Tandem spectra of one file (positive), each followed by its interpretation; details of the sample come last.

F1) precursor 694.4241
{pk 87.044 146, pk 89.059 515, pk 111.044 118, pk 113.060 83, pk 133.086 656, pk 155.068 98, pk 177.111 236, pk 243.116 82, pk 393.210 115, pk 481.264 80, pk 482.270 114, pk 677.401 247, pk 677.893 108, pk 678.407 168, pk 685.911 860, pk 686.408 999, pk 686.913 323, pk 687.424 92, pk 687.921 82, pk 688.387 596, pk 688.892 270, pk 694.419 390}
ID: Best ion formula, uncertain: C30H64NO16+. This scan alone may not settle the call. Much of the strong signal is not assigned to this ion. Eluted at 220 s.

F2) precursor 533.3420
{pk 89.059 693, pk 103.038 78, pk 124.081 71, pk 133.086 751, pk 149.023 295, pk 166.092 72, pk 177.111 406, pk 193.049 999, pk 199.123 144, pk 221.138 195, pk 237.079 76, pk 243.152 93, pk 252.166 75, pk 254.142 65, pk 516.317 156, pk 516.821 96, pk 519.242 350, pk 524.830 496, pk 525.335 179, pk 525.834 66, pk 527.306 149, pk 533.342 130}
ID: Fragments with one fitting formula: 133.086 C6H13O3+, 103.038 C4H7O3+. Eluted at 221 s.

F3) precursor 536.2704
{pk 87.042 67, pk 89.060 568 (C4H9O2+), pk 133.085 473 (C6H13O3+), pk 134.090 83, pk 149.024 181, pk 177.113 254, pk 188.104 102, pk 193.050 999 (C10H9O4+), pk 194.052 145, pk 199.130 63, pk 221.138 64 (C10H21O5+), pk 232.128 121, pk 237.072 80, pk 325.130 61, pk 516.320 70, pk 516.822 87, pk 519.247 205, pk 520.246 91, pk 524.831 125, pk 525.834 60, pk 527.308 75, pk 536.269 203 (precursor)}
ID: Ion C24H42NO12+, likely [M+NH4]+ of C24H38O12; structure open. Likely class: Benzene and substituted derivatives. Estimated probability 0.76. Eluted at 221 s.
Chance of each structure for C24H38O12 [M+NH4]+: O=C(OCCOCCOCCOCCO)c1ccccc1C(=O)OCCOCCOCCOCCO (0.12); O=C(O)c1ccccc1C(=O)OCCOCCOCCOCCOCCOCCOCCOCCO (in silico) (0.04); other (0.84)

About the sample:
Species: Homo sapiens
Mass spectrometer: maXis
Study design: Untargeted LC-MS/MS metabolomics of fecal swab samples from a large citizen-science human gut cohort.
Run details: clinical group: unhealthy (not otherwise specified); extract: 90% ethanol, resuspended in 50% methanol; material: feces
Project: AmericanGut3K dataset
Keywords: Fecal
Accession: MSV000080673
